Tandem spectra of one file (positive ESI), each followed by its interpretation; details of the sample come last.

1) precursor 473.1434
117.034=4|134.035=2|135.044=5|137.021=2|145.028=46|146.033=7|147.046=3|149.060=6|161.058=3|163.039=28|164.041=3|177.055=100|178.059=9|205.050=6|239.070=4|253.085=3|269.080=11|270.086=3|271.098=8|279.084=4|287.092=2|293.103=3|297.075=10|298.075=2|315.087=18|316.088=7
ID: Likely formula C24H24O10 ([M+H]+, ion C24H25O10+). Likely class: Cinnamic acids and derivatives. Retention 5.9 min.
Peak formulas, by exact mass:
- m/z 135.044 C8H7O2+
- m/z 145.028 C9H5O2+
- m/z 149.060 C9H9O2+
- m/z 163.039 C9H7O3+
- m/z 177.055 C10H9O3+
- m/z 205.050 C11H9O4+
- m/z 269.080 C16H13O4+
- m/z 271.098 C16H15O4+
- m/z 297.075 C17H13O5+
- m/z 315.087 C17H15O6+

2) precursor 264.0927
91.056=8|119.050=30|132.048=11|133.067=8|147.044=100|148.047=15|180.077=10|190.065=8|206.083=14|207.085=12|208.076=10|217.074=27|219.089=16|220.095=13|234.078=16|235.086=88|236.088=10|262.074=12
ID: Ion formula probably C14H15O5+. What was isolated is the M+1 isotope of that ion. Retention 6.4 min.

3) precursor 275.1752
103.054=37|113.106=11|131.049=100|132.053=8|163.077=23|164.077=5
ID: Ranked ion formulas (unconfirmed): C16H23N2O2+ (score 0.85, explains 82%). Top candidate: [M+H]+ of C16H22N2O2. Assuming C16H23N2O2+: assigned ions: 163.077 C10H11O2+, 131.049 C9H7O+, 113.106 C6H13N2+, 103.054 C8H7+. Retention 1.8 min.

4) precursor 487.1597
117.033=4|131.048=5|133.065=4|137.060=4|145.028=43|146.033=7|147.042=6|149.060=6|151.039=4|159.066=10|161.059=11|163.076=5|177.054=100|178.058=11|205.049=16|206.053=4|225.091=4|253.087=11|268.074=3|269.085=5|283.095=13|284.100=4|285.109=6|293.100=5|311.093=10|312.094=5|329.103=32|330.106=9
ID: Ion formula probably C25H27O10+. Retention 6.4 min.
Peak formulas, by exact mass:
- m/z 117.033 C8H5O+
- m/z 131.048 C9H7O+
- m/z 137.060 C8H9O2+
- m/z 145.028 C9H5O2+
- m/z 149.060 C9H9O2+
- m/z 159.066 C7H11O4+
- m/z 161.059 C10H9O2+
- m/z 163.076 C10H11O2+
- m/z 177.054 C10H9O3+
- m/z 205.049 C11H9O4+
- m/z 225.091 C15H13O2+
- m/z 253.087 C16H13O3+
- m/z 269.085 C9H17O9+
- m/z 283.095 C17H15O4+
- m/z 285.109 C17H17O4+
- m/z 293.100 C15H17O6+
- m/z 311.093 C18H15O5+
- m/z 329.103 C18H17O6+

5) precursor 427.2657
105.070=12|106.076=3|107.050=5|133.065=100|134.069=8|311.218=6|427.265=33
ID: Ranked ion formulas (unconfirmed): C21H40NaO7+ (score 0.29, explains 100%). Retention 6.6 min.

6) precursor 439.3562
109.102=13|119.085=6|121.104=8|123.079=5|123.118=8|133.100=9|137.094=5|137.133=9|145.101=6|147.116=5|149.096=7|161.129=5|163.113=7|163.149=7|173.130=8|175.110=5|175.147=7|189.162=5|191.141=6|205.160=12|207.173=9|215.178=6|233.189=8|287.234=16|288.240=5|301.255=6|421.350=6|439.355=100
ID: Likely formula C30H46O2 ([M+H]+, ion C30H47O2+). Retention 10.9 min.
Peak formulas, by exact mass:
- m/z 109.102 C8H13+
- m/z 119.085 C9H11+
- m/z 123.079 C8H11O+
- m/z 123.118 C9H15+
- m/z 133.100 C10H13+
- m/z 137.133 C10H17+
- m/z 145.101 C11H13+
- m/z 147.116 C11H15+
- m/z 149.096 C10H13O+
- m/z 163.113 C11H15O+
- m/z 163.149 C12H19+
- m/z 175.110 C12H15O+
- m/z 175.147 C13H19+
- m/z 189.162 C14H21+
- m/z 191.141 C13H19O+
- m/z 205.160 C14H21O+
- m/z 207.173 C14H23O+
- m/z 215.178 C16H23+
- m/z 233.189 C16H25O+
- m/z 287.234 C20H31O+
- m/z 301.255 C21H33O+
- m/z 421.350 C30H45O+
- m/z 439.355 C30H47O2+ precursor

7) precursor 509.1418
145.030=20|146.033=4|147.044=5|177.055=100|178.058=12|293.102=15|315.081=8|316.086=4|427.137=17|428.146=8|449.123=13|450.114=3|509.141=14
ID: Ion formula probably C25H26NaO10+. Another ion of the same compound would help confirm this. Retention 6.4 min.
Peak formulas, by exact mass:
- m/z 145.030 C9H5O2+
- m/z 147.044 C9H7O2+
- m/z 177.055 C10H9O3+
- m/z 509.141 C25H26NaO10+ precursor

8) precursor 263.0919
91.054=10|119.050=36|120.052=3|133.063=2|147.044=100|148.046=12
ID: Likely formula C14H14O5 ([M+H]+, ion C14H15O5+). Retention 6.3 min.
Peak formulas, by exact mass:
- m/z 91.054 C7H7+
- m/z 119.050 C8H7O+
- m/z 147.044 C9H7O2+

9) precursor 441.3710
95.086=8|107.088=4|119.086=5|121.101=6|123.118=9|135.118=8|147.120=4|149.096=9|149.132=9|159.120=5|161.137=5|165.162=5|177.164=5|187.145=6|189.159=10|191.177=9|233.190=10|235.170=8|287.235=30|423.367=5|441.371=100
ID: [M+H]+ of C30H48O2; probably 11-oxo-alpha-amyrin, CC1CCC2(C)CCC3(C)C(=CC(=O)C4C5(C)CCC(O)C(C)(C)C5CCC43C)C2C1C or a near isomer. Likely class: Prenol lipids. Retention 10.7 min.
Ranked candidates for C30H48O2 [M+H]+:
- 11-oxo-alpha-amyrin, CC1CCC2(C)CCC3(C)C(=CC(=O)C4C5(C)CCC(O)C(C)(C)C5CCC43C)C2C1C, p=0.37
- 11-oxo-beta-amyrin, CC1(C)CCC2(C)CCC3(C)C(=CC(=O)C4C5(C)CCC(O)C(C)(C)C5CCC43C)C2C1, p=0.34
- none of these, p=0.29
Peak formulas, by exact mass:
- m/z 95.086 C7H11+
- m/z 119.086 C9H11+
- m/z 121.101 C9H13+
- m/z 123.118 C9H15+
- m/z 135.118 C10H15+
- m/z 149.096 C10H13O+
- m/z 149.132 C11H17+
- m/z 165.162 C12H21+
- m/z 177.164 C13H21+
- m/z 191.177 C14H23+
- m/z 233.190 C16H25O+
- m/z 235.170 C15H23O2+
- m/z 287.235 C20H31O+
- m/z 441.371 C30H49O2+ precursor

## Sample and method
Species named by the depositors: Homo sapiens
Mass spectrometer: maXis
Sample: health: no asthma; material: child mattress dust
Project: Mattress Dust
